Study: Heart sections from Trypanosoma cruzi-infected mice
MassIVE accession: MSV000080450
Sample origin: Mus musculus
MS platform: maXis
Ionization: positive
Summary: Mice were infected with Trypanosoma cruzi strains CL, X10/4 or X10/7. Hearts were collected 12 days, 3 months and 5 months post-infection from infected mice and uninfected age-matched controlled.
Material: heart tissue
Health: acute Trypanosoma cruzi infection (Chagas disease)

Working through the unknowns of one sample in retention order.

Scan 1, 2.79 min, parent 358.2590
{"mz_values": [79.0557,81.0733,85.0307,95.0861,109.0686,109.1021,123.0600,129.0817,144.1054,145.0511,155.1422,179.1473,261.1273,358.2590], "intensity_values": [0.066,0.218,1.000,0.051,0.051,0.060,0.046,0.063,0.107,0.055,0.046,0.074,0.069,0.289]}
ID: Composition C19H36NO5+; not identified further. This scan alone may not settle the call. Much of the strong signal is not assigned to this ion.

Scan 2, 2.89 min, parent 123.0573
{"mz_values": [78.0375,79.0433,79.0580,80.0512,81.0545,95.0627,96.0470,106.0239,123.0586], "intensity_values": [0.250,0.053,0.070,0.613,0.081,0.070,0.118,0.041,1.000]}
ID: Losses from the precursor: HCN to 96.0470, CO to 95.0627, HNCO to 80.0512. Small ions: 80.0512 C5H6N+.

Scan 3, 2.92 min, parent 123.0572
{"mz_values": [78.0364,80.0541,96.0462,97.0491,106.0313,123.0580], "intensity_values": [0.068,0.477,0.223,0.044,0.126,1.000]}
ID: Losses from the precursor: NH3 to 106.0313, HCN to 96.0462, CH3NO to 78.0364.

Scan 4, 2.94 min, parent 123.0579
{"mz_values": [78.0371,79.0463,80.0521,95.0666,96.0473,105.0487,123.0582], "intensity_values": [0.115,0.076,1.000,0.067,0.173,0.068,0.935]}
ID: Losses from the precursor: HCN to 96.0473, HNCO to 80.0521, CH3NO to 78.0371.

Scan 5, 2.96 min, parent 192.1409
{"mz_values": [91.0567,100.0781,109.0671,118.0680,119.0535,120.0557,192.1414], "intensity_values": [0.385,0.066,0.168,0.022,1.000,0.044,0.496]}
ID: Formula candidates: C9H22NOS+ 0.35.

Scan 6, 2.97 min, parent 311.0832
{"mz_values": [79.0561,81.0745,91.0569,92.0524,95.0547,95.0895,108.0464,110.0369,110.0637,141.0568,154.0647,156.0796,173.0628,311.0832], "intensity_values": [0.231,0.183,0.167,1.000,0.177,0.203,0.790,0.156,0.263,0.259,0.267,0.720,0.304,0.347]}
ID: [M+H]+ of C12H14N4O4S, probably Sulfadimethoxine, COc1cc(NS(=O)(=O)c2ccc(N)cc2)nc(OC)n1. Class: Benzene and substituted derivatives. Confidence 0.81.
Peak assignments: 311.0832 C12H15N4O4S+ precursor; 173.0628 C8H13O2S+; 156.0796 C11H10N+; 92.0524 C3H10NS+; 91.0569 C4H11S+
Possible structures for C12H14N4O4S [M+H]+ (probability): Sulfadimethoxine, COc1cc(NS(=O)(=O)c2ccc(N)cc2)nc(OC)n1 (0.81); sulphamoprine, COc1cc(OC)nc(NS(=O)(=O)c2ccc(N)cc2)n1 (0.09); none of these (0.10)

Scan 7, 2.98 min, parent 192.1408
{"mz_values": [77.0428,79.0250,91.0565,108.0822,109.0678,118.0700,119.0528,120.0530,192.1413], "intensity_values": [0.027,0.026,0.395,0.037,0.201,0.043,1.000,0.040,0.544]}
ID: Formula candidates: C9H22NOS+ 0.33.

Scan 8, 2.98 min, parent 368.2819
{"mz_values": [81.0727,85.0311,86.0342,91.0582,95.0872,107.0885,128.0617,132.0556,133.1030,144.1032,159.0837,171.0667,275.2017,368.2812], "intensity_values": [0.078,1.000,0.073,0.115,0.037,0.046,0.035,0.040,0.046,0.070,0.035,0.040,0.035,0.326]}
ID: Composition C21H38NO4+; not identified further. This scan alone may not settle the call. Much of the strong signal is not assigned to this ion.

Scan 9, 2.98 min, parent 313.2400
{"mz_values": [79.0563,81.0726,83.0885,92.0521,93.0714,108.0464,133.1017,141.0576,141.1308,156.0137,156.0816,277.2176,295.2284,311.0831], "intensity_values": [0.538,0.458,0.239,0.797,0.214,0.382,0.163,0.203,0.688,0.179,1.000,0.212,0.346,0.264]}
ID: Composition C18H33O4+; not identified further. This scan alone may not settle the call. Much of the strong signal is not assigned to this ion.

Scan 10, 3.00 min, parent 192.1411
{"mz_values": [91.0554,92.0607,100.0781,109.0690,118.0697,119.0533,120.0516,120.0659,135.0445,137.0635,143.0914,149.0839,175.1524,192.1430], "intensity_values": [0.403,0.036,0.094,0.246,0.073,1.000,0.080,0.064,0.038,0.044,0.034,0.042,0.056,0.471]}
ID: Formula candidates: C9H22NOS+ 0.23.

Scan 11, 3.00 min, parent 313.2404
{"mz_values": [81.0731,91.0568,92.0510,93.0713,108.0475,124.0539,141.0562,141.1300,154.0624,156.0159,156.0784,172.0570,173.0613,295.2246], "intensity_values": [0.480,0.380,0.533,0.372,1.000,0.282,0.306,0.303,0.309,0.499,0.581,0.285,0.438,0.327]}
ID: Composition C18H33O4+; not identified further. This scan alone may not settle the call. Much of the strong signal is not assigned to this ion.

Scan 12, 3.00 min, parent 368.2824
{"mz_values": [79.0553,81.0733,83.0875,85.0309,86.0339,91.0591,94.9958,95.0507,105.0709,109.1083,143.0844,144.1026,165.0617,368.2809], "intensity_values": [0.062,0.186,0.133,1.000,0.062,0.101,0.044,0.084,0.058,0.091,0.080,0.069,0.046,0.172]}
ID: Composition C21H38NO4+; not identified further. This scan alone may not settle the call. Much of the strong signal is not assigned to this ion.

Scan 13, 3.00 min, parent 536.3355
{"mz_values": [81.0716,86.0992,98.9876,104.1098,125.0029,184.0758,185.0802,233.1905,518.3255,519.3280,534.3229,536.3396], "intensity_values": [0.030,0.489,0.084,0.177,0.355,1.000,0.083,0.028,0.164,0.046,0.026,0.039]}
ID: C26H51NO8P+; most likely C26H50NO8P as [M+H]+. No structure assigned. Class: Glycerophospholipids. Confidence 0.99.
Peak assignments: 536.3396 C26H51NO8P+ precursor; 518.3255 C26H49NO7P+ (H2O lost); 184.0758 C12H10NO+

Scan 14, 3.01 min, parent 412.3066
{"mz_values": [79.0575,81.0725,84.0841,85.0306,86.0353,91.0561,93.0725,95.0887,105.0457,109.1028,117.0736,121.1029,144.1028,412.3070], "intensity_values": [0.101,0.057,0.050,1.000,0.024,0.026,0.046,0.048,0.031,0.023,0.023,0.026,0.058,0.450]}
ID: Composition C23H42NO5+; not identified further. This scan alone may not settle the call. Much of the strong signal is not assigned to this ion.

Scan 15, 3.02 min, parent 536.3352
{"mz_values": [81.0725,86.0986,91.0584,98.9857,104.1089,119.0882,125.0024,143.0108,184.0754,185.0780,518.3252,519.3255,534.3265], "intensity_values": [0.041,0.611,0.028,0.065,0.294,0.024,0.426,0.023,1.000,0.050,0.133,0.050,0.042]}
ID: Tentatively the lipid LPC 18:2;O (C26H50NO8P, [M+H]+). This scan alone may not settle the call. Confidence 0.89.
Peak assignments: 518.3252 C26H49NO7P+ (H2O lost); 184.0754 C12H10NO+; 98.9857 H4O4P+
